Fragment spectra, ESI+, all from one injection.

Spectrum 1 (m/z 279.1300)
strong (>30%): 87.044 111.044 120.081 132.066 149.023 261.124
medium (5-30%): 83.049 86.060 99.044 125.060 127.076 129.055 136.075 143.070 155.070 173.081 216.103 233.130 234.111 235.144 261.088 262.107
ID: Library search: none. Ranked ion formulas (unconfirmed): C9H19N4O6+, score 0.69. Top candidate: [M+H]+ of C9H18N4O6. If C9H19N4O6+: assigned ions: 143.070 C7H11O3+, 136.075 C8H10NO+, 132.066 C5H10NO3+, 129.055 C6H9O3+, 127.076 C7H11O2+, 125.060 C7H9O2+, 120.081 C8H10N+, 111.044 C6H7O2+, 99.044 C5H7O2+, 87.044 C4H7O2+, 86.060 C4H8NO+, 83.049 C5H7O+. Retention time: 2.3 min.

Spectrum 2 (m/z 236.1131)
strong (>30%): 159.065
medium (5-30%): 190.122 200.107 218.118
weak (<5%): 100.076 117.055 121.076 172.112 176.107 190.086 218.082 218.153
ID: [M+NH4]+ of C9H14O6, probably triacetin, CC(=O)OCC(COC(C)=O)OC(C)=O. Retention time: 2.4 min.
Possible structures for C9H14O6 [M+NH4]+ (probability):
- 82% triacetin, CC(=O)OCC(COC(C)=O)OC(C)=O
- 4% 1,1-diacetyloxypropan-2-yl acetate, CC(=O)OC(C)C(OC(C)=O)OC(C)=O
- 14% not listed
Peak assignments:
- 159.065 = C7H11O4+ loss of C2H7NO2

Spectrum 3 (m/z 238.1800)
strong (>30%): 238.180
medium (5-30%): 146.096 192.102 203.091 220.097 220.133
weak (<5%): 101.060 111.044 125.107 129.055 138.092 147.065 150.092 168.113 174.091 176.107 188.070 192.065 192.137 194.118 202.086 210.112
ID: Ion formula probably C14H24NO2+. Retention time: 2.4 min.

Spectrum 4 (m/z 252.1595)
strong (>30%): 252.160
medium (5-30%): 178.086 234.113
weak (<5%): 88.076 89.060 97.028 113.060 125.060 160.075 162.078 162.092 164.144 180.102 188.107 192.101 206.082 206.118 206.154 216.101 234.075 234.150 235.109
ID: Ion formula probably C14H22NO3+. Retention time: 2.1 min.

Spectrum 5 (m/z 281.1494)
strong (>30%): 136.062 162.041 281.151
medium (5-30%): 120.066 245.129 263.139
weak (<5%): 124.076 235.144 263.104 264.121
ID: The ion is C14H21N2O4+. A better scan would help confirm this. Retention time: 2.4 min.

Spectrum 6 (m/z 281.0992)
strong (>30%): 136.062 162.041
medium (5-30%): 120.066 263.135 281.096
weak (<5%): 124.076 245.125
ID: Tentatively 3-hydroxy-2-(7H-purin-6-ylcarbamoylamino)butanoic acid, CC(O)C(NC(=O)Nc1ncnc2nc[nH]c12)C(=O)O (C10H12N6O4, [M+H]+). Retention time: 2.4 min.
Possible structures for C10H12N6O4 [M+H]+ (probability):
- 66% 3-hydroxy-2-(7H-purin-6-ylcarbamoylamino)butanoic acid, CC(O)C(NC(=O)Nc1ncnc2nc[nH]c12)C(=O)O
- 34% not listed
Peak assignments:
- 162.041 = C6H4N5O+
- 136.062 = C5H6N5+
- 120.066 = C4H10NO3+

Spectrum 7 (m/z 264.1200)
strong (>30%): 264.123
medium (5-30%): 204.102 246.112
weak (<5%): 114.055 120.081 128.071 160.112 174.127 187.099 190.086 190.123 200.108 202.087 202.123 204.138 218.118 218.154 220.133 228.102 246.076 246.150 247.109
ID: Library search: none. Formula: undetermined. Small ions: 128.071 C6H10NO2+, 120.081 C8H10N+, 114.055 C5H8NO2+. Retention time: 2.4 min.

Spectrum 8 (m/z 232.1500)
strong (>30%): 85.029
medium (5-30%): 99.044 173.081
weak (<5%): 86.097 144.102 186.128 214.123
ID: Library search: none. Formula: undetermined. Retention time: 2.2 min.

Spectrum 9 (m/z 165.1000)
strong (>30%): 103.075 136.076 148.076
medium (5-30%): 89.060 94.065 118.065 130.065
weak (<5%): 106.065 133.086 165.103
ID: Likely formula C9H12N2O ([M+H]+, ion C9H13N2O+). Retention time: 2.0 min.
Possible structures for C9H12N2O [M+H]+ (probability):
- 37% Kynuramine, NCCC(=O)c1ccccc1N
- 63% not listed
Peak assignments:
- 165.103 = C9H13N2O+ (precursor)
- 148.076 = C9H10NO+ loss of NH3
- 136.076 = C8H10NO+ loss of CH3N
- 130.065 = C9H8N+ loss of H2O + NH3
- 118.065 = C8H8N+ loss of CH5NO
- 94.065 = C6H8N+ loss of C3H5NO

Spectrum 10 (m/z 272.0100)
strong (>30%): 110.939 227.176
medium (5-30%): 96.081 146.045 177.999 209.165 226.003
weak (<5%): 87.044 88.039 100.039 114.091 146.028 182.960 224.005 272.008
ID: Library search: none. Formula: undetermined. Retention time: 2.5 min.

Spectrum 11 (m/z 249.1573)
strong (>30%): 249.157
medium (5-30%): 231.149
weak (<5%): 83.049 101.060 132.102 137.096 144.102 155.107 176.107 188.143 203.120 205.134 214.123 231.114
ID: The ion is C12H22N2NaO2+. This ion alone may not settle the call. Retention time: 2.4 min.

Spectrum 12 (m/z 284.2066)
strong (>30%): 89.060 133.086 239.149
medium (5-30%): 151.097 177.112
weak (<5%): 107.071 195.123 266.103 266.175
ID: Tentatively 3,6,9,12,15-Pentaoxaheptadecan-1-ol, CCOCCOCCOCCOCCOCCO (C12H26O6, [M+NH4]+). Class: Organooxygen compounds. Retention time: 2.3 min.
Possible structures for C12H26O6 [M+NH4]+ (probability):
- 55% 3,6,9,12,15-Pentaoxaheptadecan-1-ol, CCOCCOCCOCCOCCOCCO
- 45% not listed
Peak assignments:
- 239.149 = C10H23O6+ loss of C2H7N
- 195.123 = C8H19O5+ loss of C4H11NO
- 151.097 = C6H15O4+
- 133.086 = C6H13O3+
- 89.060 = C4H9O2+

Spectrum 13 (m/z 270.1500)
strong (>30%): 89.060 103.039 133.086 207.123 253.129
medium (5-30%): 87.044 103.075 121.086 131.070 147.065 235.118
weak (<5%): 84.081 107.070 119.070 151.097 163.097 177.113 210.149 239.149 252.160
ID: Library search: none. Formula: undetermined. Small ions: 133.086 C6H13O3+, 121.086 C5H13O3+, 103.075 C5H11O2+, 89.060 C4H9O2+, 87.044 C4H7O2+. Retention time: 2.5 min.

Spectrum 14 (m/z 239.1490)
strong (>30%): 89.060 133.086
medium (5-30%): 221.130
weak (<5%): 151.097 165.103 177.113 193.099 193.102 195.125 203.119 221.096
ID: [M+H]+ of C10H22O6, probably pentaethylene glycol, OCCOCCOCCOCCOCCO. Class: Organooxygen compounds. Retention time: 2.2 min.
Possible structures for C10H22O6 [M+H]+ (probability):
- 83% pentaethylene glycol, OCCOCCOCCOCCOCCO
- 17% not listed
Peak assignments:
- 177.113 = C8H17O4+ loss of C2H6O2
- 133.086 = C6H13O3+
- 89.060 = C4H9O2+

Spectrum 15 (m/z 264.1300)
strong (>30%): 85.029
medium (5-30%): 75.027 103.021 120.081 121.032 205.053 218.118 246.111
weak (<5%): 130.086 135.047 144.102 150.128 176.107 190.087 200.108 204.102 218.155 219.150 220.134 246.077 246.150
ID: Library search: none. Formula: undetermined. Small ions: 120.081 C8H10N+. Retention time: 2.2 min.

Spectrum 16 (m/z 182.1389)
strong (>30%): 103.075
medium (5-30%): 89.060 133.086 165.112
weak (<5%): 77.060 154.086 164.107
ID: [M+NH4]+ of C7H16O4, probably Triethylene glycol monomethyl ether, COCCOCCOCCO. Class: Organooxygen compounds. Retention time: 2.1 min.
Possible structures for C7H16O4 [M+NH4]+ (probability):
- 80% Triethylene glycol monomethyl ether, COCCOCCOCCO
- 20% not listed
Peak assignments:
- 165.112 = C7H17O4+ loss of NH3
- 133.086 = C6H13O3+ loss of CH7NO
- 103.075 = C5H11O2+ loss of C2H9NO2
- 89.060 = C4H9O2+ loss of C3H11NO2

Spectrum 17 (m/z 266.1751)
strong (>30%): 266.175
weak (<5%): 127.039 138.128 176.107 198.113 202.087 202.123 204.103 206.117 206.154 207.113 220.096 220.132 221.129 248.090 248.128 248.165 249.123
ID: Ion formula probably C15H24NO3+. A better scan would help confirm this. Retention time: 2.3 min.

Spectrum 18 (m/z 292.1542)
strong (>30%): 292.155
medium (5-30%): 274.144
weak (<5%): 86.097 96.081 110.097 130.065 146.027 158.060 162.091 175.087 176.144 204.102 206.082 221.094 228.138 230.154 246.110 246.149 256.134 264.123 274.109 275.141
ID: Likely formula C16H21NO4 ([M+H]+, ion C16H22NO4+). Retention time: 2.2 min.
Peak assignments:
- 292.155 = C16H22NO4+ (precursor)
- 274.144 = C16H20NO3+ loss of H2O
- 264.123 = C14H18NO4+ loss of C2H4
- 256.134 = C16H18NO2+ loss of 2 H2O
- 246.149 = C15H20NO2+ loss of CH2O2
- 230.154 = C15H20NO+ loss of CH2O3
- 228.138 = C15H18NO+ loss of CH2O2 + H2O
- 206.082 = C11H12NO3+ loss of C5H10O
- 204.102 = C12H14NO2+ loss of C4H8O2
- 176.144 = C12H18N+
- 162.091 = C10H12NO+
- 158.060 = C10H8NO+
- 130.065 = C9H8N+
- 110.097 = C7H12N+
- 96.081 = C6H10N+
- 86.097 = C5H12N+

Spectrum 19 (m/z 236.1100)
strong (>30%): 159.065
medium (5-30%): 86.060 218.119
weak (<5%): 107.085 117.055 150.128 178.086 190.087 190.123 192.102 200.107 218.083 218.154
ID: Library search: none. Formula: undetermined. Small ions: 86.060 C4H8NO+. Retention time: 2.0 min.

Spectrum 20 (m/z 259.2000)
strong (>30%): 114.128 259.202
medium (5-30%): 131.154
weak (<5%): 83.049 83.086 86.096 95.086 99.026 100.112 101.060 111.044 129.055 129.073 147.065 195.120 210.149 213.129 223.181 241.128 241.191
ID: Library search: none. Formula: undetermined. Small ions: 131.154 C7H19N2+, 129.055 C6H9O3+, 114.128 C7H16N+, 101.060 C5H9O2+, 100.112 C6H14N+. Retention time: 2.3 min.

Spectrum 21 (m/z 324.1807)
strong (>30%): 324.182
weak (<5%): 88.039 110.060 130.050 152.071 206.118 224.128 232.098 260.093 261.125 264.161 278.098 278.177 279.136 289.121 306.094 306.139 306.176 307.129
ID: Ion formula probably C17H26NO5+. This ion alone may not settle the call. Retention time: 2.3 min.

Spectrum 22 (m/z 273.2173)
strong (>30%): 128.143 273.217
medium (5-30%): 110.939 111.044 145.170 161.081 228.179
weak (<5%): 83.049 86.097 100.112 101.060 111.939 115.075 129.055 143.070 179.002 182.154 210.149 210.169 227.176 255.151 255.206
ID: Ion formula probably C14H29N2O3+. Retention time: 2.5 min.
Peak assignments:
- 273.217 = C14H29N2O3+ (precursor)
- 227.176 = C12H23N2O2+ loss of C2H6O
- 210.149 = C12H20NO2+ loss of C2H9NO
- 182.154 = C11H20NO+ loss of C3H9NO2
- 145.170 = C8H21N2+
- 143.070 = C7H11O3+
- 129.055 = C6H9O3+
- 128.143 = C8H18N+
- 115.075 = C6H11O2+
- 111.044 = C6H7O2+
- 101.060 = C5H9O2+
- 100.112 = C6H14N+
- 86.097 = C5H12N+

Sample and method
Source given for the study: environmental samples
Mass spectrometer: Q Exactive
Study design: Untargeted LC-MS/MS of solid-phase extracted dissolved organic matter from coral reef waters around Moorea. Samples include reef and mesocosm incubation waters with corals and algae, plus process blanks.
Setting: coral reef, Moorea
Extract: solid-phase extraction (PPL)
Material: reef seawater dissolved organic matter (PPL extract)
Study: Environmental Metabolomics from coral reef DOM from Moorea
